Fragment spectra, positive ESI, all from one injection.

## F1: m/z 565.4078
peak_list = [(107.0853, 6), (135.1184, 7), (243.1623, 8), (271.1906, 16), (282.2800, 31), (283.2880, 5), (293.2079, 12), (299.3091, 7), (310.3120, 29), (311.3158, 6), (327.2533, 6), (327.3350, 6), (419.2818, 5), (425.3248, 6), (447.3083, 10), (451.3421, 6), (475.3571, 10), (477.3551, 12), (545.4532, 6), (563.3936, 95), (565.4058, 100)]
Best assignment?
No confident formula. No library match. RT = 589 s

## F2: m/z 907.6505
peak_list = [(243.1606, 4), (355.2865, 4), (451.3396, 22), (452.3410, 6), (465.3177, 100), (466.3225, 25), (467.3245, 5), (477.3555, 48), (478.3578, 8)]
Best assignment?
Tentative composition C50H92NaO12+. RT = 594 s.
Peak assignments: 243.1606 C13H23O4+; 355.2865 C21H39O4+; 451.3396 C25H48NaO5+; 465.3177 C34H41O+; 477.3555 C27H50NaO5+

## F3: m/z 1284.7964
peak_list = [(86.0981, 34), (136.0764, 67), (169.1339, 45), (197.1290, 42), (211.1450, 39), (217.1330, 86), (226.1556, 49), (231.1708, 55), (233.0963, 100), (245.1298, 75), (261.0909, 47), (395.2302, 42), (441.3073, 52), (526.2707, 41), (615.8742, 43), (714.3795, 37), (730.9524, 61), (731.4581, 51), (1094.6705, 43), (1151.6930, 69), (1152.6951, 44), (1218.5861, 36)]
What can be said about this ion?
Low-mass fragments fit 169.1339 C9H17N2O+, 136.0764 C8H10NO+. Commonly read as 136.0764 (tyrosine immonium), though other structures fit. No confident formula. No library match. RT = 323 s

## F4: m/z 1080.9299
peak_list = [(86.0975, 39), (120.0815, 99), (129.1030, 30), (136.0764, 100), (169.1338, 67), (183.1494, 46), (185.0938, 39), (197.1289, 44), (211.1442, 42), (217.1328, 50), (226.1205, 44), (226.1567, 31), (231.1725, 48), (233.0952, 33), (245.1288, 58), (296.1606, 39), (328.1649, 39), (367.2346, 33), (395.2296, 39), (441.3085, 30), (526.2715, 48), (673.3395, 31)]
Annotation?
Low-mass fragments fit 136.0764 C8H10NO+, 129.1030 C6H13N2O+, 120.0815 C8H10N+. Commonly read as 136.0764 (tyrosine immonium), 120.0815 (phenylalanine immonium), though other structures fit. No confident formula. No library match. RT = 320 s

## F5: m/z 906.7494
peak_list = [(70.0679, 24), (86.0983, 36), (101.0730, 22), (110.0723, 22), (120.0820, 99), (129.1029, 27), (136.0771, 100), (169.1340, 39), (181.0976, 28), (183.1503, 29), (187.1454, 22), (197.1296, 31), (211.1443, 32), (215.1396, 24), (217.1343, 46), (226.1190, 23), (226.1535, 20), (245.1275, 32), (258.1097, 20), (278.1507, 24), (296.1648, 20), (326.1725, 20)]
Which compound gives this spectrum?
Low-mass fragments fit 169.1340 C9H17N2O+, 129.1029 C6H13N2O+. No confident formula. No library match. RT = 315 s

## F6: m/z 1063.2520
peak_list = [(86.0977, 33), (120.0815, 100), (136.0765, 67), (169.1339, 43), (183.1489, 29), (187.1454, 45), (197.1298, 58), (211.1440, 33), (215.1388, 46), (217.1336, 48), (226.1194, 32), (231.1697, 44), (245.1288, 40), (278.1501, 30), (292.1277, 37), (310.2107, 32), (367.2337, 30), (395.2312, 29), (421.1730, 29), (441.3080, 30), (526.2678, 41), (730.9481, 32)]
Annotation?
Low-mass fragments fit 169.1339 C9H17N2O+, 136.0765 C8H10NO+, 120.0815 C8H10N+. Commonly read as 136.0765 (tyrosine immonium), 120.0815 (phenylalanine immonium), though other structures fit. No confident formula. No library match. RT = 322 s

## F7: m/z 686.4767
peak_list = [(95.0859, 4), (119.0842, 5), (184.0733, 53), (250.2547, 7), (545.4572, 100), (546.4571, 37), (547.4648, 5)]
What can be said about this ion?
Tentative composition C37H69NO8P+. Class: Glycerophospholipids. RT = 596 s.
Peak assignments: 95.0859 C7H11+; 184.0733 C5H15NO4P+; 250.2547 C17H32N+; 545.4572 C35H61O4+ (C2H8NO4P lost)

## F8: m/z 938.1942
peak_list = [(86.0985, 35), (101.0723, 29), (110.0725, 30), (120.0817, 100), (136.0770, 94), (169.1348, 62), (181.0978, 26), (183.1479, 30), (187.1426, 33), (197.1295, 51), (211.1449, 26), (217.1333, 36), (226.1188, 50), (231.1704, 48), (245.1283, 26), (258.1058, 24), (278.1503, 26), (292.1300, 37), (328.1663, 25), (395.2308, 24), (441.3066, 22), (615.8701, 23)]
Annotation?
Low-mass fragments fit 169.1348 C9H17N2O+, 120.0817 C8H10N+. Commonly read as 120.0817 (phenylalanine immonium), though other structures fit. No confident formula. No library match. RT = 318 s

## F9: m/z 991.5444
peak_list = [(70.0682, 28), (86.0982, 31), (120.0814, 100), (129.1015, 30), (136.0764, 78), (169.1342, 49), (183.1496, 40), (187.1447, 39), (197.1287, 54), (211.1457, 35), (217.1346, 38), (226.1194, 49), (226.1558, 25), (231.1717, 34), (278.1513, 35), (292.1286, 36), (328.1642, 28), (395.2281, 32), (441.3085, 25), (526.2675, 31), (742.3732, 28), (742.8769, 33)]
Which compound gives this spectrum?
Low-mass fragments fit 169.1342 C9H17N2O+, 136.0764 C8H10NO+, 120.0814 C8H10N+. Commonly read as 136.0764 (tyrosine immonium), 120.0814 (phenylalanine immonium), though other structures fit. No confident formula. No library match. RT = 317 s

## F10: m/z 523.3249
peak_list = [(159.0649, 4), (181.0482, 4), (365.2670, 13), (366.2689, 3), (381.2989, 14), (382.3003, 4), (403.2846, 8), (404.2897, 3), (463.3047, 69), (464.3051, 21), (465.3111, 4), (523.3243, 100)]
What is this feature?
[M+Na]+ of C27H48O8; a weak lead is 2,3-diacetyloxypropyl 12-acetyloxyoctadecanoate, CCCCCCC(CCCCCCCCCCC(=O)OCC(COC(C)=O)OC(C)=O)OC(C)=O or something close to it. RT = 550 s.
Chance of each structure for C27H48O8 [M+Na]+: 0.37 2,3-diacetyloxypropyl 12-acetyloxyoctadecanoate, CCCCCCC(CCCCCCCCCCC(=O)OCC(COC(C)=O)OC(C)=O)OC(C)=O; 0.07 1,3-diacetyloxypropan-2-yl 12-acetyloxyoctadecanoate, CCCCCCC(CCCCCCCCCCC(=O)OC(COC(C)=O)COC(C)=O)OC(C)=O; 0.06 CCCCCCCC(CCCCCCCCCC(=O)OCC(COC(C)=O)OC(C)=O)OC(C)=O; 0.03 2,3-diacetyloxypropyl 3-acetyloxyoctadecanoate, CCCCCCCCCCCCCCCC(CC(=O)OCC(COC(C)=O)OC(C)=O)OC(C)=O; 0.47 something else
Peak assignments: 159.0649 C7H11O4+; 181.0482 C7H10NaO4+; 365.2670 C20H38NaO4+ (C7H10O4 lost); 381.2989 C21H42NaO4+ (C6H6O4 lost); 463.3047 C25H44NaO6+ (C2H4O2 lost); 523.3243 C27H48NaO8+ precursor

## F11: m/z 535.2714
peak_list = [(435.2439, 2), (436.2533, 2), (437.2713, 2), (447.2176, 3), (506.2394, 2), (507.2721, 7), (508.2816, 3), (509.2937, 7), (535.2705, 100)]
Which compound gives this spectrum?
Reads as siloxane background ion. This scan alone may not settle the call. RT = 537 s

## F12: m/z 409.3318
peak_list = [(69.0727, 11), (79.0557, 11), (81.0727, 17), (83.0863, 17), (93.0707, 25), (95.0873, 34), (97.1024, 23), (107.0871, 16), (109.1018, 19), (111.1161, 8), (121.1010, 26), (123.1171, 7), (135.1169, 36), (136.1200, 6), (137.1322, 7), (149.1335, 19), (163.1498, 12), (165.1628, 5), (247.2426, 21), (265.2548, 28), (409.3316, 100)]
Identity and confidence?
Tentative composition C25H45O4+. RT = 574 s.
Peak assignments: 83.0863 C6H11+; 93.0707 C7H9+; 97.1024 C7H13+; 109.1018 C8H13+; 121.1010 C9H13+; 123.1171 C9H15+; 135.1169 C10H15+; 137.1322 C10H17+; 149.1335 C11H17+; 247.2426 C18H31+ (C7H14O4 lost); 409.3316 C25H45O4+ precursor

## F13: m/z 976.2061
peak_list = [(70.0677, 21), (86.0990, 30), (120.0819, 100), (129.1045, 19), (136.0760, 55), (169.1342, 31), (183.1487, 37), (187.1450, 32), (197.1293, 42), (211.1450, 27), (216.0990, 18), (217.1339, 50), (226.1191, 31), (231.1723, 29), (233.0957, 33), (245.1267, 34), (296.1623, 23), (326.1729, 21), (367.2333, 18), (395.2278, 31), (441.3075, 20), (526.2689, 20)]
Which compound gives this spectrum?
Low-mass fragments fit 169.1342 C9H17N2O+, 136.0760 C8H10NO+. Commonly read as 136.0760 (tyrosine immonium), though other structures fit. No confident formula. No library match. RT = 322 s

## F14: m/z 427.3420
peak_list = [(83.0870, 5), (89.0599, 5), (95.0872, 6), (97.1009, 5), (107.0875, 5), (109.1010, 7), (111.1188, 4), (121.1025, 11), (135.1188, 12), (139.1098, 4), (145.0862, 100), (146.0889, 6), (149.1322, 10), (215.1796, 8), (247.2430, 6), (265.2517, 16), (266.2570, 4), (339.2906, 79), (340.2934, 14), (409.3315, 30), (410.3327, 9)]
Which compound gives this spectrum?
Tentative composition C25H47O5+. RT = 575 s.
Peak assignments: 97.1009 C7H13+; 109.1010 C8H13+; 121.1025 C9H13+; 145.0862 C7H13O3+; 149.1322 C11H17+; 215.1796 C16H23+; 247.2430 C18H31+ (C7H16O5 lost); 339.2906 C21H39O3+ (C4H8O2 lost); 409.3315 C25H45O4+ (H2O lost)

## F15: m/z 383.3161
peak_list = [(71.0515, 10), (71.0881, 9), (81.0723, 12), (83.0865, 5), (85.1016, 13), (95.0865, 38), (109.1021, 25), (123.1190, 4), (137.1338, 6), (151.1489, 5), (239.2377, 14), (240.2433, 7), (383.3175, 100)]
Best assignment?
Candidate ion formulas, none certain: C23H43O4+ (score 0.81, explains 52%). Top candidate: [M+H]+ of C23H42O4. Under C23H43O4+: fragment formulas: 239.2377 C16H31O+, 151.1489 C11H19+, 137.1338 C10H17+, 109.1021 C8H13+, 95.0865 C7H11+, 85.1016 C6H13+, 83.0865 C6H11+. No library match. RT = 568 s

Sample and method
Source given for the study: food metagenome
MS platform: maXis
Study design: Food and beverage samples (tea, coffee, tomato, meat, milk and yogurt) were profiled by untargeted LC-MS/MS as part of a FoodOmics class project. The design is mainly a survey of food types, with some time-course tomato samples.
Sample metadata: material: yogurt; method: C18 reversed-phase UHPLC, maXis Impact, positive mode; extract: ethanol
Title: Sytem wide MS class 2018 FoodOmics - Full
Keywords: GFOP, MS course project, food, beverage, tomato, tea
